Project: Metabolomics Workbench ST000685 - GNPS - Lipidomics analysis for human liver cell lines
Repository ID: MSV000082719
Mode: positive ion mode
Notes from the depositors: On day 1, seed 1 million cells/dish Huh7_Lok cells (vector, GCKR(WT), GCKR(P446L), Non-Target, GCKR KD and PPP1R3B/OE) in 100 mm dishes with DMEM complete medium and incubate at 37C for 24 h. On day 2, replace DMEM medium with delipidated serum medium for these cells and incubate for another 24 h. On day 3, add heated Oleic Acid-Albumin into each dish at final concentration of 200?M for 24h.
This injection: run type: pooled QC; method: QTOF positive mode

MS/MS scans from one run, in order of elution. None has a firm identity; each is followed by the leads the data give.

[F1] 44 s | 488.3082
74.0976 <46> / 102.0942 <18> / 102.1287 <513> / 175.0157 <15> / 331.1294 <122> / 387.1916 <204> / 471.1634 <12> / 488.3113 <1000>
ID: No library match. Tentative formulas, best first: C23H48NNaO6P+ (74% of fragment height). Fragments with one fitting formula: 102.1287 C6H16N+, 74.0976 C4H12N+.

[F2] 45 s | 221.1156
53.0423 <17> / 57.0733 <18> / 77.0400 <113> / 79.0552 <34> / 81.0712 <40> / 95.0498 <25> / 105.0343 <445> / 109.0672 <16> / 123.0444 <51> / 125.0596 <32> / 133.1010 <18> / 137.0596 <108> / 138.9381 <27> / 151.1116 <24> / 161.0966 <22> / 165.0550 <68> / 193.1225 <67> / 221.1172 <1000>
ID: Ion formula probably C13H17O3+. A better scan would help confirm this. Confidence 0.60.
Annotated peaks: 221.1172 C13H17O3+ precursor; 193.1225 C12H17O2+ loss of CO; 165.0550 C9H9O3+ loss of C4H8; 161.0966 C11H13O+ loss of C2H4O2; 151.1116 C10H15O+ loss of C3H2O2; 137.0596 C8H9O2+ loss of C5H8O; 133.1010 C10H13+ loss of C3H4O3; 125.0596 C7H9O2+ loss of C6H8O; 123.0444 C7H7O2+ loss of C6H10O; 105.0343 C7H5O+ loss of C6H12O2; 95.0498 C6H7O+ loss of C7H10O2; 81.0712 C6H9+ loss of C7H8O3; 79.0552 C6H7+ loss of C7H10O3; 77.0400 C6H5+ loss of C7H12O3

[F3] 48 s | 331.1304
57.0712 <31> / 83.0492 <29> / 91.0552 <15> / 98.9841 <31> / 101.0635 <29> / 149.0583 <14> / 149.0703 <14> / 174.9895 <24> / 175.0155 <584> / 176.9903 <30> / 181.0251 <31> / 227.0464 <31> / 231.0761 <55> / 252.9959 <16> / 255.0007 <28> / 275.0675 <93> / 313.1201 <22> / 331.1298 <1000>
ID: Ion formula probably C15H24O6P+. Confidence 0.50.
Possible structures for C15H23O6P [M+H]+ (probability): 0.15 CCCCOP(=O)(OCC1(CO)COC1)Oc1ccccc1 (in silico); 0.85 other
Annotated peaks: 331.1298 C15H24O6P+ precursor; 275.0675 C11H16O6P+ loss of C4H8; 231.0761 C10H16O4P+ loss of C5H8O2; 227.0464 C10H12O4P+ loss of C5H12O2; 181.0251 C5H10O5P+ loss of C10H14O; 175.0155 C6H8O4P+ loss of C9H16O2; 98.9841 H4O4P+; 83.0492 C5H7O+; 57.0712 C4H9+

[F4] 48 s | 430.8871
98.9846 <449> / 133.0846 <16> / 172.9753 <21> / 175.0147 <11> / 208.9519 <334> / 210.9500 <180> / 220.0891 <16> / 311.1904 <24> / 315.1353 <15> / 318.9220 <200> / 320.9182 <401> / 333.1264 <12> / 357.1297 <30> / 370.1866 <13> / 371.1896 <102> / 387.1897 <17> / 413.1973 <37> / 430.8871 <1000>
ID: Likely inorganic or metal-containing ion. Confidence 0.80.

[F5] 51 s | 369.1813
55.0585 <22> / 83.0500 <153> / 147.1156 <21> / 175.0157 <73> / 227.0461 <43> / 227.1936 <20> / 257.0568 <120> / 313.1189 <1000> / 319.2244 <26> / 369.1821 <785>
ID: Ion formula probably C21H25N2O4+. Confidence 0.73.
Annotated peaks: 369.1821 C21H25N2O4+ precursor; 313.1189 C17H17N2O4+ loss of C4H8; 257.0568 C13H9N2O4+ loss of C8H16; 227.0461 C12H7N2O3+ loss of C9H18O; 83.0500 C5H7O+

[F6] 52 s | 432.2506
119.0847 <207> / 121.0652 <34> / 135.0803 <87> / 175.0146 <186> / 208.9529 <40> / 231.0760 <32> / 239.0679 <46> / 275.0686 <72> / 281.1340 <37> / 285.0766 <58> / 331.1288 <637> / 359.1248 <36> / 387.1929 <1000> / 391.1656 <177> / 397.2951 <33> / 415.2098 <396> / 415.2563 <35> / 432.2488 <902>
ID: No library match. Tentative formulas, best first: C21H39NO6P+ (76% of fragment height); C23H34N3O5+ (69% of fragment height). Precursor loses C2H7N to 387.1929.

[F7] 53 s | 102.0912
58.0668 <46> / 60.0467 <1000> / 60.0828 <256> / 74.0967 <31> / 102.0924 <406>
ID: Ion formula probably C5H12NO+. Some main peaks are unassigned, so the spectrum may be mixed.

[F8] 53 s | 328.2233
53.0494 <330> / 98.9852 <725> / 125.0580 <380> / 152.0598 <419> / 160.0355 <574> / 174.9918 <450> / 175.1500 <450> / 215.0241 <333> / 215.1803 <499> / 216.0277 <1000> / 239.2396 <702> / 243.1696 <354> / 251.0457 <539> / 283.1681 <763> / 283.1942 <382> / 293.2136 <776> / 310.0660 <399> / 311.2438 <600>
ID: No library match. No formula scored well.

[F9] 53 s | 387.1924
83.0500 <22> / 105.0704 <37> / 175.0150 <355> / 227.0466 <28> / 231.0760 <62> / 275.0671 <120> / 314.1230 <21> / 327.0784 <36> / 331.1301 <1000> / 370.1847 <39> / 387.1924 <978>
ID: Ion formula probably C21H27N2O5+. A better scan would help confirm this. Confidence 0.73.
Annotated peaks: 387.1924 C21H27N2O5+ precursor; 331.1301 C17H19N2O5+ loss of C4H8; 275.0671 C13H11N2O5+ loss of C8H16; 231.0760 C12H11N2O3+ loss of C9H16O2

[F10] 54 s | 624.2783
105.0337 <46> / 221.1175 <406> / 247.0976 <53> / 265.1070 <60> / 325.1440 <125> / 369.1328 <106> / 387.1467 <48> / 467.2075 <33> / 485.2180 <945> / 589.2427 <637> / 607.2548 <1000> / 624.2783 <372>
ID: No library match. Tentative formulas, best first: C27H47NO13P+ (96% of fragment height); C29H42N3O12+ (98% of fragment height); C32H41F3NO8+ (98% of fragment height). Precursor loses H2O + NH3 to 589.2427.

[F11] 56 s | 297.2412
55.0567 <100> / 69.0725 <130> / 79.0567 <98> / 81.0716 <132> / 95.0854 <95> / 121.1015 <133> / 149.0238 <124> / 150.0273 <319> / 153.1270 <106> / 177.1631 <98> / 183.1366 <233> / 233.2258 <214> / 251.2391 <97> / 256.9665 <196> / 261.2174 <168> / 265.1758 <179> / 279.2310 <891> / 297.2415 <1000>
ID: Ion formula probably C18H33O3+. Confidence 0.84.
Annotated peaks: 297.2415 C18H33O3+ precursor; 279.2310 C18H31O2+ loss of H2O; 233.2258 C17H29+ loss of CH2O2 + H2O; 183.1366 C11H19O2+ loss of C7H14O; 177.1631 C13H21+ loss of C5H12O3; 153.1270 C10H17O+ loss of C8H16O2; 121.1015 C9H13+ loss of C9H20O3; 95.0854 C7H11+

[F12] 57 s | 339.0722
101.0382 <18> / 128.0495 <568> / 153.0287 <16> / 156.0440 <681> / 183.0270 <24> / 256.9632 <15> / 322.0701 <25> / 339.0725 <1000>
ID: Tentatively 1-[(2,4-dinitrophenyl)diazenyl]naphthalen-2-ol, O=[N+]([O-])c1ccc(N=Nc2c(O)ccc3ccccc23)c([N+](=O)[O-])c1 (C16H10N4O5, [M+H]+). Class: Naphthalenes. Confidence 0.65.
Possible structures for C16H10N4O5 [M+H]+ (probability): 0.65 1-[(2,4-dinitrophenyl)diazenyl]naphthalen-2-ol, O=[N+]([O-])c1ccc(N=Nc2c(O)ccc3ccccc23)c([N+](=O)[O-])c1; 0.04 2-[(2,4-dinitrophenyl)diazenyl]naphthalen-1-ol, O=[N+]([O-])c1ccc(N=Nc2ccc3ccccc3c2O)c([N+](=O)[O-])c1; 0.04 1-[(2,6-dinitrophenyl)diazenyl]naphthalen-2-ol, O=[N+]([O-])c1cccc([N+](=O)[O-])c1N=Nc1c(O)ccc2ccccc12; 0.27 other
Annotated peaks: 339.0725 C16H11N4O5+ precursor; 156.0440 C10H6NO+ loss of C6H5N3O4; 128.0495 C9H6N+

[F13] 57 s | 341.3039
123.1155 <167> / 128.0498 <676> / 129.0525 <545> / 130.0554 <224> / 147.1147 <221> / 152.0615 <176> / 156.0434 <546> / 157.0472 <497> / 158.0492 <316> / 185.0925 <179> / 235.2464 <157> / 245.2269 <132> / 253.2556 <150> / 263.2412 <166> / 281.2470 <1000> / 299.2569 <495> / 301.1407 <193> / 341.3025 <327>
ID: Ion formula probably C21H41O3+. A better scan would help confirm this.

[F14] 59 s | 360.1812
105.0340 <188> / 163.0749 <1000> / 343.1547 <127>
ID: Tentatively Di(propylene glycol) dibenzoate, CC(COCC(C)OC(=O)c1ccccc1)OC(=O)c1ccccc1 or a related isomer (C20H22O5, [M+NH4]+). Confidence 0.58.
Possible structures for C20H22O5 [M+NH4]+ (probability): 0.40 Di(propylene glycol) dibenzoate, CC(COCC(C)OC(=O)c1ccccc1)OC(=O)c1ccccc1; 0.08 3-(3-benzoyloxypropoxy)propyl benzoate, O=C(OCCCOCCCOC(=O)c1ccccc1)c1ccccc1; 0.04 2-(2-benzoyloxypropoxy)propyl benzoate, CC(COC(=O)c1ccccc1)OCC(C)OC(=O)c1ccccc1; 0.03 2-(1-benzoyloxypropan-2-yloxy)propyl benzoate, CC(COC(=O)c1ccccc1)OC(C)COC(=O)c1ccccc1; 0.45 other
Annotated peaks: 343.1547 C20H23O5+ loss of NH3; 163.0749 C10H11O2+ loss of C10H15NO3; 105.0340 C7H5O+

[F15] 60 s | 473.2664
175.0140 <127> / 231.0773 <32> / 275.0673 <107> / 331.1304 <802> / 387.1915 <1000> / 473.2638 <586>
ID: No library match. Tentative formulas, best first: C26H37N2O6+ (93% of fragment height).

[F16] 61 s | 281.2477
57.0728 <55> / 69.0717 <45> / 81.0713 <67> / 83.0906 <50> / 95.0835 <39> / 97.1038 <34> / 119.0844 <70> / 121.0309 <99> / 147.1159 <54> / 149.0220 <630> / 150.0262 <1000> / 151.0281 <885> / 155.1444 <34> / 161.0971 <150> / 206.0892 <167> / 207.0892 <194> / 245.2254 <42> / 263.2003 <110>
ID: Ion formula probably C18H33O2+. This ion alone may not settle the call. Some main peaks are unassigned, so the spectrum may be mixed.

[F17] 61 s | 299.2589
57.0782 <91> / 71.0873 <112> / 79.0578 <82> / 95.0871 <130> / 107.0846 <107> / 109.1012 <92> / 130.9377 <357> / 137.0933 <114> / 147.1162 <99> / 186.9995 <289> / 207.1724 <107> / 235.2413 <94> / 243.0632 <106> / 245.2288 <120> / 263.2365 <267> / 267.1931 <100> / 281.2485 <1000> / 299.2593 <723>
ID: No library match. No formula scored well. Precursor loses H2O to 281.2485, 2 H2O to 263.2365. Fragments with one fitting formula: 109.1012 C8H13+.

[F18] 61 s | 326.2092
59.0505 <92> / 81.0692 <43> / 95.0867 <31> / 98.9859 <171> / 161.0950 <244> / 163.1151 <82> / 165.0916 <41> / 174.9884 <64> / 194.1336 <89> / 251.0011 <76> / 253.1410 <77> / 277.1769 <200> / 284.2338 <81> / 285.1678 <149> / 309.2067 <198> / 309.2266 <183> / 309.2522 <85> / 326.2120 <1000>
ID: The ion is C16H33KNO3+. This ion alone may not settle the call.

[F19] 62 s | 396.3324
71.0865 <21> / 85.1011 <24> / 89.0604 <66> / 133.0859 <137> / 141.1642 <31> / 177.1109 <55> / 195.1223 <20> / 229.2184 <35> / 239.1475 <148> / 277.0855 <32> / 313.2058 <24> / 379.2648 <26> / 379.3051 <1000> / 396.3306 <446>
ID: Tentatively 2-[2-[2-[2-(2-decoxyethoxy)ethoxy]ethoxy]ethoxy]ethanol, CCCCCCCCCCOCCOCCOCCOCCOCCO or a related isomer (C20H42O6, [M+NH4]+). Class: Organooxygen compounds. Confidence 0.50.
Possible structures for C20H42O6 [M+NH4]+ (probability): 0.35 2-[2-[2-[2-(2-decoxyethoxy)ethoxy]ethoxy]ethoxy]ethanol, CCCCCCCCCCOCCOCCOCCOCCOCCO; 0.11 CC(C)CCCCCCCOCCOCCOCCOCCOCCO; 0.05 CCCCCCC(C)CCOCCOCCOCCOCCOCCO; 0.05 CCCCC(C)CCCCOCCOCCOCCOCCOCCO; 0.05 CCCCCCCC(C)COCCOCCOCCOCCOCCO; 0.39 other
Annotated peaks: 396.3306 C20H46NO6+ precursor; 379.3051 C20H43O6+ loss of NH3; 239.1475 C10H23O6+ loss of C10H23N; 177.1109 C8H17O4+; 133.0859 C6H13O3+; 89.0604 C4H9O2+

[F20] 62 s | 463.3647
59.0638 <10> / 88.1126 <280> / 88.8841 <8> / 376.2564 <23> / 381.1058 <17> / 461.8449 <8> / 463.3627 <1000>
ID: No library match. Tentative formulas, best first: C26H47N4O3+ (59% of fragment height). Fragments with one fitting formula: 88.1126 C5H14N+.

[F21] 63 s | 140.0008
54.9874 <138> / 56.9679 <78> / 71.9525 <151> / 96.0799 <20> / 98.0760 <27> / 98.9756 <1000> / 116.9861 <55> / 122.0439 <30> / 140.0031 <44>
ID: Likely inorganic or metal-containing ion. Confidence 0.80.

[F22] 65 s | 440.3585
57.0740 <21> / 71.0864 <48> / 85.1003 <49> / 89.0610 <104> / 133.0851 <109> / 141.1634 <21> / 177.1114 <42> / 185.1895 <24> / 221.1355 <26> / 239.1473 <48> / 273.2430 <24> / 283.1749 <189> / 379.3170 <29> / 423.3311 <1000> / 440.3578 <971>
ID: Tentatively CCCCCCCCCCOCCOCCOCCOCCOCCOCCO or a related isomer (C22H46O7, [M+NH4]+). Class: Organooxygen compounds. Confidence 0.54.
Possible structures for C22H46O7 [M+NH4]+ (probability): 0.54 CCCCCCCCCCOCCOCCOCCOCCOCCOCCO; 0.04 CCCCCC(CCC)COCCOCCOCCOCCOCCOCCO; 0.04 CCCCCCCC(C)COCCOCCOCCOCCOCCOCCO; 0.03 CC(C)CCCCCCCOCCOCCOCCOCCOCCOCCO; 0.35 other
Annotated peaks: 440.3578 C22H50NO7+ precursor; 423.3311 C22H47O7+ loss of NH3; 283.1749 C12H27O7+ loss of C10H23N; 239.1473 C10H23O6+; 177.1114 C8H17O4+; 133.0851 C6H13O3+; 89.0610 C4H9O2+; 85.1003 C6H13+; 71.0864 C5H11+

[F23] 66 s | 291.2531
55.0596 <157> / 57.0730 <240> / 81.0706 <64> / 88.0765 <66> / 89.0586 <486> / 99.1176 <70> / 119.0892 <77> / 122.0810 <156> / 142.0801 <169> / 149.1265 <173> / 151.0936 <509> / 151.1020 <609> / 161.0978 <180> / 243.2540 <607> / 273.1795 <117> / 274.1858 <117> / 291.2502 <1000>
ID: Ion formula probably C16H35O4+. The call may need more than this one scan.

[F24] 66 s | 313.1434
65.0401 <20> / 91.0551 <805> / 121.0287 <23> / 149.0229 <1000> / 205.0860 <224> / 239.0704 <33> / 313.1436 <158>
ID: [M+H]+ of C19H20O4; probably Benzyl butyl phthalate, CCCCOC(=O)c1ccccc1C(=O)OCc1ccccc1 or a near isomer. Class: Benzene and substituted derivatives. Confidence 0.81.
Possible structures for C19H20O4 [M+H]+ (probability): 0.45 Benzyl butyl phthalate, CCCCOC(=O)c1ccccc1C(=O)OCc1ccccc1; 0.55 other
Annotated peaks: 313.1436 C19H21O4+ precursor; 205.0860 C12H13O3+ loss of C7H8O; 149.0229 C8H5O3+ loss of C11H16O; 91.0551 C7H7+

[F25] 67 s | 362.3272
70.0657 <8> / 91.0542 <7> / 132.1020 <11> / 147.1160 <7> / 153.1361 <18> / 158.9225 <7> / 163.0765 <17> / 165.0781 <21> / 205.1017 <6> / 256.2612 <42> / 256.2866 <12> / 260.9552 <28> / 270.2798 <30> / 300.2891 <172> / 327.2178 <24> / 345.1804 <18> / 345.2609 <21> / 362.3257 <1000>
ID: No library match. Tentative formulas, best first: C20H44NO4+ (59% of fragment height). Assuming C20H44NO4+: fragments: 300.2891 C18H38NO2+, 270.2798 C17H36NO+, 256.2612 C16H34NO+, 147.1160 C11H15+, 91.0542 C7H7+.
